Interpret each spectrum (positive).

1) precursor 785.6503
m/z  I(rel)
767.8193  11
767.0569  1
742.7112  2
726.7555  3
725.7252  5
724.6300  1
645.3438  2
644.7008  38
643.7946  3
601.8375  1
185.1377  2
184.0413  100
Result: Best ion formula, uncertain: C45H90N2O6P+. A better scan would help confirm this. Observed at 59.4 min.

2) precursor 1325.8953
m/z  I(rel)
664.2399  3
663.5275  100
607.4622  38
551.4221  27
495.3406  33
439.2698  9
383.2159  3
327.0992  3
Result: Best ion formula, uncertain: C84H127O8P2+. This ion alone may not settle the call. Some main peaks are unassigned, so the spectrum may be mixed. Observed at 58.5 min.

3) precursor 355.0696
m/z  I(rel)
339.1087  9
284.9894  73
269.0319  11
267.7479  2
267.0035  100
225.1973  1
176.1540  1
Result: Likely siloxane background ion. A better scan would help confirm this. Confidence 0.93. Observed at 58.3 min.

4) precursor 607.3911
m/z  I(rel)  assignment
551.3297  8  C34H48O4P+ loss of C4H8
496.2690  11
495.2661  100  C30H40O4P+
440.2074  6
439.2035  70  C26H32O4P+
384.1442  1
383.1411  21  C22H24O4P+
327.0781  3
Result: Likely formula C38H55O4P ([M+H]+, ion C38H56O4P+). Class: Organic phosphoric acids and derivatives. Confidence 0.87. Observed at 58.4 min.
Possible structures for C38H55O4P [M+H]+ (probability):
- 0.16 CC(C)(C)c1ccc(OP(=O)(Oc2ccc(C(C)(C)C)cc2C(C)(C)C)Oc2ccc(C(C)(C)C)cc2C(C)(C)C)cc1 (in silico)
- 0.04 (2-tert-butylphenyl) bis(2,4-ditert-butylphenyl) phosphate, CC(C)(C)c1ccc(OP(=O)(Oc2ccccc2C(C)(C)C)Oc2ccc(C(C)(C)C)cc2C(C)(C)C)c(C(C)(C)C)c1
- 0.80 something else

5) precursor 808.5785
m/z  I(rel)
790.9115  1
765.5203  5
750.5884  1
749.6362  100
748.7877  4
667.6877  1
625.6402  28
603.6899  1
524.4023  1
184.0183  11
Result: Best ion formula, uncertain: C44H84NNaO8P+. A better scan would help confirm this. Some main peaks are unassigned, so the spectrum may be mixed. Observed at 59.1 min.

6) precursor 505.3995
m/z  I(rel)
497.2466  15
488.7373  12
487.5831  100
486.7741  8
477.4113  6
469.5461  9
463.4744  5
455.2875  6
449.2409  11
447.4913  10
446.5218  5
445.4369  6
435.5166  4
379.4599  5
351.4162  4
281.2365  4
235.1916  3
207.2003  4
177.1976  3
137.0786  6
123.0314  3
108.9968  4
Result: Best ion formula, uncertain: C30H53N2O4+. A better scan would help confirm this. Some main peaks are unassigned, so the spectrum may be mixed. Observed at 59.7 min.

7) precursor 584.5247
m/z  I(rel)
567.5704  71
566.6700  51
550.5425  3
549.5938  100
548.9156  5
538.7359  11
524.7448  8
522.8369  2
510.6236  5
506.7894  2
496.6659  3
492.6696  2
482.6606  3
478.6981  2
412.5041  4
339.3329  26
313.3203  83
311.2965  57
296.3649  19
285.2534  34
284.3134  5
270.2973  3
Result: Best ion formula, uncertain: C35H70NO5+. A better scan would help confirm this. Some main peaks are unassigned, so the spectrum may be mixed. Observed at 58.2 min.

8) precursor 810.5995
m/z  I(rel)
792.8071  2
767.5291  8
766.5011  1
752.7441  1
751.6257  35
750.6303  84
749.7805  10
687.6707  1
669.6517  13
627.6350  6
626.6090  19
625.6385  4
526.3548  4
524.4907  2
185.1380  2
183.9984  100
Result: Best ion formula, uncertain: C46H85NO8P+. Observed at 59.1 min.

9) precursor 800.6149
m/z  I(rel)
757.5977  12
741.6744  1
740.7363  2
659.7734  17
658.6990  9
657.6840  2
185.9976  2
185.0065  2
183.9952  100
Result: A weak lead: PE 40:2, C45H86NO8P, [M+H]+. Confidence 0.52. Observed at 60.2 min.

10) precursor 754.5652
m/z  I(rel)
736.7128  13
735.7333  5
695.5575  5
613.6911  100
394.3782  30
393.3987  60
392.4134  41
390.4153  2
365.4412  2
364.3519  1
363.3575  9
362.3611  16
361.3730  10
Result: Best ion formula, uncertain: C43H79NO7P+. What was isolated is the M+2 isotope of that ion. Observed at 58.6 min.

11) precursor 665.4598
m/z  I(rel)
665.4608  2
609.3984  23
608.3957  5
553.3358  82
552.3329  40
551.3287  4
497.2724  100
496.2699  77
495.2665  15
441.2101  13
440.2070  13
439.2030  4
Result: Best ion formula, uncertain: C42H64O4P+. What was isolated is the M+2 isotope of that ion. Observed at 58.4 min.

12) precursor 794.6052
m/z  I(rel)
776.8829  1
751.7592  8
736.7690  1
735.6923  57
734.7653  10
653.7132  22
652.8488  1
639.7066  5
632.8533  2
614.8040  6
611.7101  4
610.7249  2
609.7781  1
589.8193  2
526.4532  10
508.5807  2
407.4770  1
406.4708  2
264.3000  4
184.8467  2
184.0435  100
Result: Best ion formula, uncertain: C46H85NO7P+. Class: Glycerophospholipids. Confidence 0.81. Observed at 60.3 min.

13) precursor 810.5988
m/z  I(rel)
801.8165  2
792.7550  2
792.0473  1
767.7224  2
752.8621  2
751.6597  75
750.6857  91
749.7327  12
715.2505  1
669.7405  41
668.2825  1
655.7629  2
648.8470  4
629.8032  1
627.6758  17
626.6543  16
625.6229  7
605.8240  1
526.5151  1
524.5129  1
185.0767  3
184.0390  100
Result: Likely formula C46H84NO8P ([M+H]+, ion C46H85NO8P+). Some main peaks are unassigned, so the spectrum may be mixed. Observed at 60.3 min.

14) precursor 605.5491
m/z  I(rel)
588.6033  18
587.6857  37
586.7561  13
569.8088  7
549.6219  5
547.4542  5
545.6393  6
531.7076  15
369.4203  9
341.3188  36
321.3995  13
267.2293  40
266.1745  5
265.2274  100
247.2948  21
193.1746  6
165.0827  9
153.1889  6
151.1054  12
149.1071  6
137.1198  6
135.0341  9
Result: The ion is C39H73O4+. A better scan would help confirm this. Some main peaks are unassigned, so the spectrum may be mixed. Observed at 60.1 min.

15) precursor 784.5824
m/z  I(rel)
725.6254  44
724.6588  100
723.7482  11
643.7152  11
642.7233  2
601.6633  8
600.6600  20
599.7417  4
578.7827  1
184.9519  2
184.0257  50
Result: Best ion formula, uncertain: C44H83NO8P+. A better scan would help confirm this. Some main peaks are unassigned, so the spectrum may be mixed. Observed at 58.0 min.

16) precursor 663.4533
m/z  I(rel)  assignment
663.4539  3  precursor
608.3958  2
607.3917  27  C38H56O4P+ loss of C4H8
552.3329  4
551.3292  85  C34H48O4P+
496.2675  4
495.2659  100  C30H40O4P+
439.2034  13  C26H32O4P+
Result: [M+H]+ of C42H63O4P; best candidate, uncertain: Tris(2,4-di-tert-butylphenyl)phosphate, CC(C)(C)c1ccc(OP(=O)(Oc2ccc(C(C)(C)C)cc2C(C)(C)C)Oc2ccc(C(C)(C)C)cc2C(C)(C)C)c(C(C)(C)C)c1. Class: Organic phosphoric acids and derivatives. Confidence 0.63. Observed at 58.3 min.
Possible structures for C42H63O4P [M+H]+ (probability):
- 0.63 Tris(2,4-di-tert-butylphenyl)phosphate, CC(C)(C)c1ccc(OP(=O)(Oc2ccc(C(C)(C)C)cc2C(C)(C)C)Oc2ccc(C(C)(C)C)cc2C(C)(C)C)c(C(C)(C)C)c1
- 0.37 something else

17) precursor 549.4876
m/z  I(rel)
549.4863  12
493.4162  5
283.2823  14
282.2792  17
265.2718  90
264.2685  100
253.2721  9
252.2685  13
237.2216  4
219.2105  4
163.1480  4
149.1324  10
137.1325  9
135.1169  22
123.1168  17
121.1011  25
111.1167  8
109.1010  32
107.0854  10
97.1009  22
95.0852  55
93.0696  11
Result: By mass alone: 149.1324 C11H17+, 137.1325 C10H17+, 135.1169 C10H15+, 123.1168 C9H15+, 121.1011 C9H13+, 111.1167 C8H15+, 109.1010 C8H13+, 107.0854 C8H11+, 97.1009 C7H13+, 95.0852 C7H11+, 93.0696 C7H9+. Formula: undetermined. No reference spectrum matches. Observed at 58.2 min.

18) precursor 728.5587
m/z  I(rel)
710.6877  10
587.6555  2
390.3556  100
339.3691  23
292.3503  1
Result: Best ion formula, uncertain: C41H79NO7P+. Observed at 58.1 min.

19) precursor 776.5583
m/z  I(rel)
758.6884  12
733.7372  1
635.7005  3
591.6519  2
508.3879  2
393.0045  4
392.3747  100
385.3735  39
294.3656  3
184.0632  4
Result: Best ion formula, uncertain: C45H79NO7P+. A better scan would help confirm this. Some main peaks are unassigned, so the spectrum may be mixed. Observed at 58.1 min.

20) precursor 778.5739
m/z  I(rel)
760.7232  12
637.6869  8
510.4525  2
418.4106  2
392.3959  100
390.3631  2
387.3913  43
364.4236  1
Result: Best ion formula, uncertain: C45H81NO7P+. Some main peaks are unassigned, so the spectrum may be mixed. Observed at 58.7 min.

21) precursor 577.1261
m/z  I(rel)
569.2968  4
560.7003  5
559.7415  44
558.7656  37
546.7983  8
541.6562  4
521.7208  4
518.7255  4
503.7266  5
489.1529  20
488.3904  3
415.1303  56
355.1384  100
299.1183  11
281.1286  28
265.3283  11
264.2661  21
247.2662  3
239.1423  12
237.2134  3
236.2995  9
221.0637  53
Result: Likely siloxane background ion. A better scan would help confirm this. Confidence 0.93. Observed at 58.3 min.

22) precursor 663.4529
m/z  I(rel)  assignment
663.4546  2  precursor
607.3915  20  C38H56O4P+ loss of C4H8
551.3291  72  C34H48O4P+
495.2658  100  C30H40O4P+
439.2034  13  C26H32O4P+
Result: [M+H]+ of C42H63O4P, probably Tris(2,4-di-tert-butylphenyl)phosphate, CC(C)(C)c1ccc(OP(=O)(Oc2ccc(C(C)(C)C)cc2C(C)(C)C)Oc2ccc(C(C)(C)C)cc2C(C)(C)C)c(C(C)(C)C)c1. Class: Organic phosphoric acids and derivatives. Confidence 0.80. Observed at 59.4 min.
Possible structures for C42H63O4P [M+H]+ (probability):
- 0.80 Tris(2,4-di-tert-butylphenyl)phosphate, CC(C)(C)c1ccc(OP(=O)(Oc2ccc(C(C)(C)C)cc2C(C)(C)C)Oc2ccc(C(C)(C)C)cc2C(C)(C)C)c(C(C)(C)C)c1
- 0.04 tris(3,5-ditert-butylphenyl) phosphate, CC(C)(C)c1cc(OP(=O)(Oc2cc(C(C)(C)C)cc(C(C)(C)C)c2)Oc2cc(C(C)(C)C)cc(C(C)(C)C)c2)cc(C(C)(C)C)c1
- 0.16 something else

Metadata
Source: Homo sapiens
Instrument: LTQ Orbitrap Velos
Method: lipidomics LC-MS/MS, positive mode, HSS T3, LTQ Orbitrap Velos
Material: primary lung fibroblasts
Time: 24 h
Treatment: mock infection (no virus)
Dataset: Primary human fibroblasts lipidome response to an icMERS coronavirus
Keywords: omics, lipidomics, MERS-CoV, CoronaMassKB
